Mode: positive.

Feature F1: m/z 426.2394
strong (>30%): 86.0966 [C5H12N+] 120.0810 [C8H10N+] 233.1652 [C14H21N2O+]
medium (5-30%): 166.0863 [C9H12NO2+] 261.1605 [C15H21N2O2+]
weak (<5%): 130.9526 182.0356
Call: Tentatively Leu-Phe-Phe, CC(C)CC(N)C(=O)NC(Cc1ccccc1)C(=O)NC(Cc1ccccc1)C(=O)O or a related isomer (C24H31N3O4, [M+H]+). Class: Polypeptides. RT = 216 s.
Candidates for C24H31N3O4 [M+H]+, with the chance of each: Phe-Leu-Phe, CC(C)CC(NC(=O)C(N)Cc1ccccc1)C(=O)NC(Cc1ccccc1)C(=O)O (0.25); Leu-Phe-Phe, CC(C)CC(N)C(=O)NC(Cc1ccccc1)C(=O)NC(Cc1ccccc1)C(=O)O (0.14); Phe-Phe-Leu, CC(C)CC(NC(=O)C(Cc1ccccc1)NC(=O)C(N)Cc1ccccc1)C(=O)O (0.04); Phe-Ile-Phe, CCC(C)C(NC(=O)C(N)Cc1ccccc1)C(=O)NC(Cc1ccccc1)C(=O)O (0.03); none of these (0.54)

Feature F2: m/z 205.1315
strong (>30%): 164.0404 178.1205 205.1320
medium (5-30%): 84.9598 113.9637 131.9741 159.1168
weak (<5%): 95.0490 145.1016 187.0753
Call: Tentative composition C10H18N2NaO+. RT = 202 s

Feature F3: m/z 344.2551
strong (>30%): 72.0811 [C4H10N+] 86.0966 [C5H12N+] 185.1650 [C10H21N2O+]
medium (5-30%): 199.1805 [C11H23N2O+] 213.1597 [C11H21N2O2+]
weak (<5%): 70.0655 132.1023 227.1752 [C12H23N2O2+] 231.1707 245.1858 [C12H25N2O3+ loss of C5H9NO]
Call: Tentatively Val-Leu-Ile, CCC(C)C(NC(=O)C(CC(C)C)NC(=O)C(N)C(C)C)C(=O)O or a related isomer (C17H33N3O4, [M+H]+). Class: Polypeptides. RT = 167 s

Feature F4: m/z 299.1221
strong (>30%): 165.0483 [C8H9N2S+] 281.1111 [C17H17N2S+ loss of H2O]
medium (5-30%): 117.0702 [C9H9+] 163.0328 [C8H7N2S+] 164.0405 [C8H8N2S+•] 299.1215 [C17H19N2OS+ (precursor)]
weak (<5%): 115.0544 [C9H7+] 118.9262 131.0846 171.7866
Call: [M+H]+ of C17H18N2OS; best candidate, uncertain: Cc1ccc2nc(SCC(C)(O)c3ccccc3)[nH]c2c1. Class: Benzimidazoles. RT = 220 s.
Candidates for C17H18N2OS [M+H]+, with the chance of each: Cc1ccc2nc(SCC(C)(O)c3ccccc3)[nH]c2c1 (0.62); none of these (0.38)

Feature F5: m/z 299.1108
strong (>30%): 299.1103 [C12H20NaO7+ (precursor)]
medium (5-30%): 195.0625 [C8H12NaO4+] 213.0733 [C8H14NaO5+ loss of C4H6O2]
weak (<5%): 56.0158 127.0365 [C4H8NaO3+] 130.9667 289.0857
Call: [M+Na]+ of C12H20O7, probably 3R-[3R-(3R-Hydroxybutyryloxy)-butyryloxy)buteric acid, CC(O)CC(=O)OC(C)CC(=O)OC(C)CC(=O)O. RT = 187 s.
Candidates for C12H20O7 [M+Na]+, with the chance of each: 3R-[3R-(3R-Hydroxybutyryloxy)-butyryloxy)buteric acid, CC(O)CC(=O)OC(C)CC(=O)OC(C)CC(=O)O (0.71); none of these (0.29)

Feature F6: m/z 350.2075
strong (>30%): 86.0966 [C5H12N+] 120.0809 [C8H10N+] 233.1650 [C14H21N2O+]
medium (5-30%): 203.1388 [C9H19N2O3+] 261.1592 [C15H21N2O2+ loss of C3H7NO2]
weak (<5%): 94.8627 102.0016 182.8323 237.1231 [C12H17N2O3+] 324.3390
Call: Tentatively Phe-Ile-Ala, CCC(C)C(NC(=O)C(N)Cc1ccccc1)C(=O)NC(C)C(=O)O or a related isomer (C18H27N3O4, [M+H]+). Class: Polypeptides. RT = 143 s.
Candidates for C18H27N3O4 [M+H]+, with the chance of each: Phe-Ile-Ala, CCC(C)C(NC(=O)C(N)Cc1ccccc1)C(=O)NC(C)C(=O)O (0.06); Leu-Phe-Ala, CC(C)CC(N)C(=O)NC(Cc1ccccc1)C(=O)NC(C)C(=O)O (0.06); Ile-Phe-Ala, CCC(C)C(N)C(=O)NC(Cc1ccccc1)C(=O)NC(C)C(=O)O (0.04); Phe-Ala-Ile, CCC(C)C(NC(=O)C(C)NC(=O)C(N)Cc1ccccc1)C(=O)O (0.03); none of these (0.81)

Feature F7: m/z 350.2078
strong (>30%): 86.0966 [C5H12N+] 157.1339 [C8H17N2O+] 166.0866 [C9H12NO2+]
medium (5-30%): 69.0703 [C5H9+] 120.0806 [C8H10N+] 123.1168 [C9H15+] 143.0943 185.1281 [C9H17N2O2+] 237.1236 [C12H17N2O3+] 250.1544 [C13H20N3O2+]
Call: Likely Ile-Ala-Phe, CCC(C)C(N)C(=O)NC(C)C(=O)NC(Cc1ccccc1)C(=O)O or a close isomer (C18H27N3O4, [M+H]+). Class: Polypeptides. RT = 175 s.
Candidates for C18H27N3O4 [M+H]+, with the chance of each: Ile-Ala-Phe, CCC(C)C(N)C(=O)NC(C)C(=O)NC(Cc1ccccc1)C(=O)O (0.72); Leu-Ala-Phe, CC(C)CC(N)C(=O)NC(C)C(=O)NC(Cc1ccccc1)C(=O)O (0.06); none of these (0.22)

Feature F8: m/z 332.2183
strong (>30%): 72.0811 [C4H10N+] 74.0603 [C3H8NO+] 128.1071 [C7H14NO+] 173.1286 [C8H17N2O2+] 201.1231 [C9H17N2O3+] 233.1495 [C10H21N2O4+ loss of C5H9NO]
medium (5-30%): 86.0967 [C5H12N+] 132.1020 [C6H14NO2+] 187.1442 [C9H19N2O2+] 215.1392 [C10H19N2O3+]
Call: Ion C15H30N3O5+, likely [M+H]+ of C15H29N3O5; structure open. Class: Polypeptides. RT = 143 s.
Candidates for C15H29N3O5 [M+H]+, with the chance of each: Val-Thr-Leu, CC(C)CC(NC(=O)C(NC(=O)C(N)C(C)C)C(C)O)C(=O)O (0.16); Val-Thr-Ile, CCC(C)C(NC(=O)C(NC(=O)C(N)C(C)C)C(C)O)C(=O)O (0.06); none of these (0.78)

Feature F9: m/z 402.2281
strong (>30%): 384.2167 [C23H30NO4+ loss of H2O] 402.2284 [C23H32NO5+ (precursor)]
medium (5-30%): 86.0966 [C5H12N+] 148.0758 [C9H10NO+] 157.9848 246.1482 [C15H20NO2+] 356.2253 366.2073 [C23H28NO3+ loss of 2 H2O] 392.8786
weak (<5%): 52.8997
Call: Tentatively C=CC1=CC2C3OC4(CCC(O4)C(C)CC(=O)C3O)CC(O)C3=NCCC32CC1 or a related isomer (C23H31NO5, [M+H]+). RT = 189 s.
Candidates for C23H31NO5 [M+H]+, with the chance of each: C=CC1=CC2C3OC4(CCC(O4)C(C)CC(=O)C3O)CC(O)C3=NCCC32CC1 (0.33); none of these (0.67)

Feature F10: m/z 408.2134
strong (>30%): 86.0965 [C5H12N+] 120.0810 [C8H10N+] 136.0759 [C8H10NO+] 166.0863 [C9H12NO2+] 197.1282 [C10H17N2O2+] 215.1393 [C10H19N2O3+]
medium (5-30%): 84.0446 [C4H6NO+] 102.0551 [C4H8NO2+] 243.1342 [C11H19N2O4+] 249.1598 [C14H21N2O2+]
Call: Tentatively Glu-Ile-Phe, CCC(C)C(NC(=O)C(N)CCC(=O)O)C(=O)NC(Cc1ccccc1)C(=O)O or a related isomer (C20H29N3O6, [M+H]+). Class: Polypeptides. RT = 182 s.
Candidates for C20H29N3O6 [M+H]+, with the chance of each: Glu-Leu-Phe, CC(C)CC(NC(=O)C(N)CCC(=O)O)C(=O)NC(Cc1ccccc1)C(=O)O (0.30); Glu-Ile-Phe, CCC(C)C(NC(=O)C(N)CCC(=O)O)C(=O)NC(Cc1ccccc1)C(=O)O (0.28); none of these (0.42)

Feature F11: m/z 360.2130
strong (>30%): 86.0966 [C5H12N+] 201.1234 [C9H17N2O3+]
medium (5-30%): 70.0654 [C4H8N+] 132.1019 [C6H14NO2+] 141.1024 [C7H13N2O+] 156.1018 [C8H14NO2+] 166.0862 [C9H12NO2+] 183.1123 [C9H15N2O2+] 229.1181 [C10H17N2O4+] 247.1291 [C10H19N2O5+]
Call: Tentatively Leu-Asp-Ile, CCC(C)C(NC(=O)C(CC(=O)O)NC(=O)C(N)CC(C)C)C(=O)O or a related isomer (C16H29N3O6, [M+H]+). RT = 165 s.
Candidates for C16H29N3O6 [M+H]+, with the chance of each: Ile-Asp-Ile, CCC(C)C(N)C(=O)NC(CC(=O)O)C(=O)NC(C(=O)O)C(C)CC (0.13); Leu-Asp-Ile, CCC(C)C(NC(=O)C(CC(=O)O)NC(=O)C(N)CC(C)C)C(=O)O (0.08); Ile-Asp-Leu, CCC(C)C(N)C(=O)NC(CC(=O)O)C(=O)NC(CC(C)C)C(=O)O (0.06); Leu-Asp-Leu, CC(C)CC(N)C(=O)NC(CC(=O)O)C(=O)NC(CC(C)C)C(=O)O (0.06); none of these (0.67)

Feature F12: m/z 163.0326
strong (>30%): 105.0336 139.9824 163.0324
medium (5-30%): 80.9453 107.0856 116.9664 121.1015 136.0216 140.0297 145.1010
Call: Tentative composition C8H7N2S+. This ion alone may not settle the call. Much of the strong signal is not assigned to this ion. RT = 179 s

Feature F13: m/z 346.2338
strong (>30%): 187.1442 [C9H19N2O2+]
medium (5-30%): 74.0604 [C3H8NO+] 86.0965 [C5H12N+] 101.0712 [C4H9N2O+] 142.1227 [C8H16NO+] 143.1183 [C7H15N2O+] 152.1073 [C9H14NO+] 178.1224 [C11H16NO+] 215.1384 [C10H19N2O3+] 261.1609 [C15H21N2O2+ loss of CH11NO3]
Call: Tentatively Thr-Ile-Leu, CCC(C)C(NC(=O)C(N)C(C)O)C(=O)NC(CC(C)C)C(=O)O or a related isomer (C16H31N3O5, [M+H]+). Class: Polypeptides. RT = 157 s.
Candidates for C16H31N3O5 [M+H]+, with the chance of each: Thr-Ile-Leu, CCC(C)C(NC(=O)C(N)C(C)O)C(=O)NC(CC(C)C)C(=O)O (0.09); Thr-Ile-Ile, CCC(C)C(NC(=O)C(NC(=O)C(N)C(C)O)C(C)CC)C(=O)O (0.05); Thr-Leu-Leu, CC(C)CC(NC(=O)C(CC(C)C)NC(=O)C(N)C(C)O)C(=O)O (0.05); Thr-Leu-Ile, CCC(C)C(NC(=O)C(CC(C)C)NC(=O)C(N)C(C)O)C(=O)O (0.04); none of these (0.77)

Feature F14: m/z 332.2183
strong (>30%): 86.0966 [C5H12N+] 173.1287 [C8H17N2O2+]
medium (5-30%): 60.0449 [C2H6NO+] 87.0554 [C3H7N2O+] 132.1019 [C6H14NO2+] 201.1236 [C9H17N2O3+] 219.1342 [C9H19N2O4+]
weak (<5%): 135.0167 181.8556 242.7601
Call: Tentatively Ser-Ile-Leu, CCC(C)C(NC(=O)C(N)CO)C(=O)NC(CC(C)C)C(=O)O or a related isomer (C15H29N3O5, [M+H]+). Class: Carboxylic acids and derivatives. RT = 167 s.
Candidates for C15H29N3O5 [M+H]+, with the chance of each: Ser-Ile-Ile, CCC(C)C(NC(=O)C(NC(=O)C(N)CO)C(C)CC)C(=O)O (0.16); Ser-Ile-Leu, CCC(C)C(NC(=O)C(N)CO)C(=O)NC(CC(C)C)C(=O)O (0.10); Ser-Leu-Leu, CC(C)CC(NC(=O)C(CC(C)C)NC(=O)C(N)CO)C(=O)O (0.04); Ser-Leu-Ile, CCC(C)C(NC(=O)C(CC(C)C)NC(=O)C(N)CO)C(=O)O (0.04); none of these (0.66)

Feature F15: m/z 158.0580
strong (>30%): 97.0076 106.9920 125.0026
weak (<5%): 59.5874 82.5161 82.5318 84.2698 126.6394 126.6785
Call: Composition C8H9NNaO+; not identified further. This ion alone may not settle the call. Much of the strong signal is not assigned to this ion. RT = 98 s

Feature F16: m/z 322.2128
strong (>30%): 72.0811 [C4H10N+] 98.0601 [C5H8NO+] 152.1072 [C9H14NO+] 237.1598 [C13H21N2O2+ loss of C4H7NO] 322.2133 [C17H28N3O3+ (precursor)]
medium (5-30%): 70.0655 [C4H8N+] 120.0811 [C8H10N+] 129.1024 [C6H13N2O+] 166.0861 [C9H12NO2+] 223.1065
Call: Tentative composition C17H28N3O3+. RT = 150 s.
Candidates for C17H27N3O3 [M+H]+, with the chance of each: O=C1CCCN1CCC(CCN1CCCC1=O)N1CCCC1=O (in silico) (0.14); none of these (0.86)

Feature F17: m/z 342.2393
strong (>30%): 86.0966 [C5H12N+] 116.0707 [C5H10NO2+] 199.1807 [C11H23N2O+]
medium (5-30%): 70.0655 [C4H8N+] 108.0190 [C4H2N3O+] 180.2122 227.1756 [C12H23N2O2+] 240.1121
weak (<5%): 55.9030
Call: Tentatively Ile-Ile-Pro, CCC(C)C(N)C(=O)NC(C(=O)N1CCCC1C(=O)O)C(C)CC or a related isomer (C17H31N3O4, [M+H]+). Class: Carboxylic acids and derivatives. RT = 149 s.
Candidates for C17H31N3O4 [M+H]+, with the chance of each: Ile-Ile-Pro, CCC(C)C(N)C(=O)NC(C(=O)N1CCCC1C(=O)O)C(C)CC (0.25); Ile-Leu-Pro, CCC(C)C(N)C(=O)NC(CC(C)C)C(=O)N1CCCC1C(=O)O (0.08); Leu-Ile-Pro, CCC(C)C(NC(=O)C(N)CC(C)C)C(=O)N1CCCC1C(=O)O (0.05); Leu-Leu-Pro, CC(C)CC(N)C(=O)NC(CC(C)C)C(=O)N1CCCC1C(=O)O (0.05); none of these (0.57)

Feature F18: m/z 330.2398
strong (>30%): 72.0811 [C4H10N+] 86.0965 [C5H12N+] 185.1649 [C10H21N2O+]
medium (5-30%): 136.0757 [C8H10NO+] 137.0793 213.1599 [C11H21N2O2+] 217.1553 [C10H21N2O3+]
weak (<5%): 230.1388 231.1704 [C11H23N2O3+ loss of C5H9NO] 282.7723
Call: Ion C16H32N3O4+, likely [M+H]+ of C16H31N3O4; structure open. RT = 146 s.
Candidates for C16H31N3O4 [M+H]+, with the chance of each: Leu-Val-Val, CC(C)CC(N)C(=O)NC(C(=O)NC(C(=O)O)C(C)C)C(C)C (0.11); Ile-Val-Val, CCC(C)C(N)C(=O)NC(C(=O)NC(C(=O)O)C(C)C)C(C)C (0.05); Val-Ile-Val, CCC(C)C(NC(=O)C(N)C(C)C)C(=O)NC(C(=O)O)C(C)C (0.05); Val-Leu-Val, CC(C)CC(NC(=O)C(N)C(C)C)C(=O)NC(C(=O)O)C(C)C (0.03); none of these (0.76)

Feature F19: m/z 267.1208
strong (>30%): 267.1204 [C12H20NaO5+ (precursor)]
medium (5-30%): 121.0647 [C8H9O+] 151.0369 [C6H8NaO3+] 209.0788 [C9H14NaO4+ loss of C3H6O]
weak (<5%): 63.0194 249.1477
Call: Tentative composition C12H20NaO5+. RT = 163 s.
Candidates for C12H20O5 [M+Na]+, with the chance of each: CC1(C)OCC(C2C3CC2(O)OC(C)(C)O3)O1 (0.11); none of these (0.89)

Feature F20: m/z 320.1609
strong (>30%): 70.0655 [C4H8N+] 127.0866 [C6H11N2O+] 155.0815 [C7H11N2O2+]
medium (5-30%): 120.0810 [C8H10N+] 263.1394 [C14H19N2O3+ loss of C2H3NO]
weak (<5%): 50.0271 50.0587 64.0904 91.8999 291.2016
Call: Likely Gly-Pro-Phe, NCC(=O)N1CCCC1C(=O)NC(Cc1ccccc1)C(=O)O or a close isomer (C16H21N3O4, [M+H]+). Class: Polypeptides. RT = 137 s.
Candidates for C16H21N3O4 [M+H]+, with the chance of each: Gly-Pro-Phe, NCC(=O)N1CCCC1C(=O)NC(Cc1ccccc1)C(=O)O (0.78); none of these (0.22)

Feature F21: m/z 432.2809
strong (>30%): 89.0598 [C4H9O2+ (*CCOCCO)] 133.0860 [C6H13O3+ (*CCOCCOCCO)]
medium (5-30%): 87.0442 [C4H7O2+] 177.1125 [C8H17O4+ (*CCOCCOCCOCCO)] 415.2572
weak (<5%): 79.1046 86.0967 225.1883
Call: [M+NH4]+ of C18H38O10, probably Nonaethylene glycol, OCCOCCOCCOCCOCCOCCOCCOCCOCCO. Class: Organooxygen compounds. RT = 157 s.
Candidates for C18H38O10 [M+NH4]+, with the chance of each: Nonaethylene glycol, OCCOCCOCCOCCOCCOCCOCCOCCOCCO (0.87); none of these (0.13)

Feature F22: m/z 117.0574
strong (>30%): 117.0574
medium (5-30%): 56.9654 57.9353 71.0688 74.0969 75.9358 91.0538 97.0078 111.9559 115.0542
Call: No confident match or formula. RT = 181 s

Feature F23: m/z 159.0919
strong (>30%): 132.0809 [C9H10N+ loss of HCN] 159.0919 [C10H11N2+ (precursor)]
medium (5-30%): 55.9350 130.0653 [C9H8N+ loss of CH3N] 142.0652 [C10H8N+ loss of NH3]
weak (<5%): 115.0545 [C9H7+ loss of CH4N2] 117.0574 128.9509 146.9619 153.9557
Call: Ion C10H11N2+, likely [M+H]+ of C10H10N2; structure open. RT = 160 s.
Candidates for C10H10N2 [M+H]+, with the chance of each: 1,2,3,4-tetrahydropyrrolo[2,3-b]indole, c1ccc2c3c([nH]c2c1)NCC3 (0.15); none of these (0.85)

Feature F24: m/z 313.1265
strong (>30%): 209.0787 [C9H14NaO4+] 313.1262 [C13H22NaO7+ (precursor)]
medium (5-30%): 213.0735 [C8H14NaO5+]
weak (<5%): 123.0422 127.0367 [C4H8NaO3+] 139.1119 223.9327
Call: [M+Na]+ of C13H22O7; best candidate, uncertain: COC(=O)CC(C)OC(=O)CC(C)OC(=O)CC(C)O. RT = 222 s.
Candidates for C13H22O7 [M+Na]+, with the chance of each: COC(=O)CC(C)OC(=O)CC(C)OC(=O)CC(C)O (0.61); none of these (0.39)

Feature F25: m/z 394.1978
strong (>30%): 86.0966 [C5H12N+] 120.0809 [C8H10N+] 233.1647 [C14H21N2O+]
medium (5-30%): 70.0980 261.1615 281.1126 [C13H17N2O5+] 311.2610
Call: Tentatively Ile-Phe-Asp, CCC(C)C(N)C(=O)NC(Cc1ccccc1)C(=O)NC(CC(=O)O)C(=O)O or a related isomer (C19H27N3O6, [M+H]+). Class: Carboxylic acids and derivatives. RT = 132 s.
Candidates for C19H27N3O6 [M+H]+, with the chance of each: Ile-Phe-Asp, CCC(C)C(N)C(=O)NC(Cc1ccccc1)C(=O)NC(CC(=O)O)C(=O)O (0.51); Leu-Phe-Asp, CC(C)CC(N)C(=O)NC(Cc1ccccc1)C(=O)NC(CC(=O)O)C(=O)O (0.09); none of these (0.40)

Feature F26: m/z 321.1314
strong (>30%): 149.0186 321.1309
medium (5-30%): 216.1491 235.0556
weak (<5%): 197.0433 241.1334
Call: Tentative composition C15H22NaO6+. RT = 186 s

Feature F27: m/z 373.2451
strong (>30%): 86.0966 [C5H12N+] 213.9861
medium (5-30%): 129.1024 [C6H13N2O+] 131.1178 [C6H15N2O+] 132.1021 [C6H14NO2+] 135.0676 [C6H7N4+] 196.1450 [C10H18N3O+] 197.1285 [C10H17N2O2+] 225.1232 [C11H17N2O3+] 242.1510 [C11H20N3O3+]
Call: Tentatively Gln-Leu-Ile, CCC(C)C(NC(=O)C(CC(C)C)NC(=O)C(N)CCC(N)=O)C(=O)O or a related isomer (C17H32N4O5, [M+H]+). RT = 164 s

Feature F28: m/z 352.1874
strong (>30%): 72.0812 [C4H10N+] 120.0814 [C8H10N+] 159.1129 [C7H15N2O2+] 166.0860 [C9H12NO2+]
medium (5-30%): 87.0553 [C3H7N2O+] 114.0914 [C6H12NO+] 136.0758 [C8H10NO+] 187.1074 [C8H15N2O3+] 253.1182 [C12H17N2O4+ loss of C5H9NO] 332.9006
Call: Tentatively Val-Ser-Phe, CC(C)C(N)C(=O)NC(CO)C(=O)NC(Cc1ccccc1)C(=O)O or a related isomer (C17H25N3O5, [M+H]+). Class: Polypeptides. RT = 153 s.
Candidates for C17H25N3O5 [M+H]+, with the chance of each: Val-Ser-Phe, CC(C)C(N)C(=O)NC(CO)C(=O)NC(Cc1ccccc1)C(=O)O (0.67); Ser-Val-Phe, CC(C)C(NC(=O)C(N)CO)C(=O)NC(Cc1ccccc1)C(=O)O (0.04); none of these (0.29)

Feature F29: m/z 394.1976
strong (>30%): 120.0808 [C8H10N+] 235.1079 [C12H15N2O3+]
medium (5-30%): 86.0967 [C5H12N+] 132.1020 [C6H14NO2+] 217.0966 [C12H13N2O2+] 247.1290 [C10H19N2O5+] 263.1035 [C13H15N2O4+] 281.1302
weak (<5%): 107.8751 158.1960
Call: Ion C19H28N3O6+, likely [M+H]+ of C19H27N3O6; structure open. Class: Polypeptides. RT = 185 s.
Candidates for C19H27N3O6 [M+H]+, with the chance of each: Phe-Asp-Ile, CCC(C)C(NC(=O)C(CC(=O)O)NC(=O)C(N)Cc1ccccc1)C(=O)O (0.19); Phe-Asp-Leu, CC(C)CC(NC(=O)C(CC(=O)O)NC(=O)C(N)Cc1ccccc1)C(=O)O (0.13); none of these (0.68)

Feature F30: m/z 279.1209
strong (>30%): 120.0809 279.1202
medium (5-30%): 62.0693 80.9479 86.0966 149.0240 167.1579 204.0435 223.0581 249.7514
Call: Losses from the precursor: C4H8 to 223.0581. Small ions: 120.0809 C8H10N+, 86.0966 C5H12N+. Often a marker: 120.0809 (phenylalanine immonium), 86.0966 (leucine or isoleucine immonium); isomers are possible. RT = 209 s

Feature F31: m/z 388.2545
strong (>30%): 89.0598 [C4H9O2+ (*CCOCCO)] 133.0860 [C6H13O3+ (*CCOCCOCCO)]
medium (5-30%): 177.1122 [C8H17O4+ (*CCOCCOCCOCCO)] 371.2272 [C16H35O9+ loss of NH3]
weak (<5%): 54.9427 208.8147
Call: [M+NH4]+ of C16H34O9, probably Octaethylene glycol, OCCOCCOCCOCCOCCOCCOCCOCCO. Class: Organooxygen compounds. RT = 148 s.
Candidates for C16H34O9 [M+NH4]+, with the chance of each: Octaethylene glycol, OCCOCCOCCOCCOCCOCCOCCOCCO (0.90); none of these (0.10)

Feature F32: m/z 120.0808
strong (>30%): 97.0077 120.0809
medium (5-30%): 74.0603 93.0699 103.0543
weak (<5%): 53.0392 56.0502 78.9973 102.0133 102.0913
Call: Composition C8H10N+; not identified further. Possibly formed in the source. RT = 142 s

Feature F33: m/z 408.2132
strong (>30%): 86.0965 [C5H12N+] 120.0809 [C8H10N+] 233.1654 [C14H21N2O+]
medium (5-30%): 148.0604 [C5H10NO4+] 295.1292 [C14H19N2O5+] 322.0280
weak (<5%): 82.0814
Call: Ion C20H30N3O6+, likely [M+H]+ of C20H29N3O6; structure open. Class: Polypeptides. RT = 136 s.
Candidates for C20H29N3O6 [M+H]+, with the chance of each: Leu-Phe-Glu, CC(C)CC(N)C(=O)NC(Cc1ccccc1)C(=O)NC(CCC(=O)O)C(=O)O (0.28); Ile-Phe-Glu, CCC(C)C(N)C(=O)NC(Cc1ccccc1)C(=O)NC(CCC(=O)O)C(=O)O (0.17); none of these (0.55)

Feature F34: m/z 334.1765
strong (>30%): 70.0655 [C4H8N+] 141.1021 [C7H13N2O+] 263.1393 [C14H19N2O3+ loss of C3H5NO]
medium (5-30%): 86.0965 [C5H12N+] 120.0811 [C8H10N+] 169.0973 [C8H13N2O2+] 187.1077 [C8H15N2O3+] 249.1621 334.1750 [C17H24N3O4+ (precursor)]
weak (<5%): 231.8352
Call: Likely Ala-Pro-Phe, CC(N)C(=O)N1CCCC1C(=O)NC(Cc1ccccc1)C(=O)O or a close isomer (C17H23N3O4, [M+H]+). Class: Polypeptides. RT = 138 s.
Candidates for C17H23N3O4 [M+H]+, with the chance of each: Ala-Pro-Phe, CC(N)C(=O)N1CCCC1C(=O)NC(Cc1ccccc1)C(=O)O (0.72); none of these (0.28)

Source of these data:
Source given for the study: environmental samples
MS platform: Q Exactive
Method: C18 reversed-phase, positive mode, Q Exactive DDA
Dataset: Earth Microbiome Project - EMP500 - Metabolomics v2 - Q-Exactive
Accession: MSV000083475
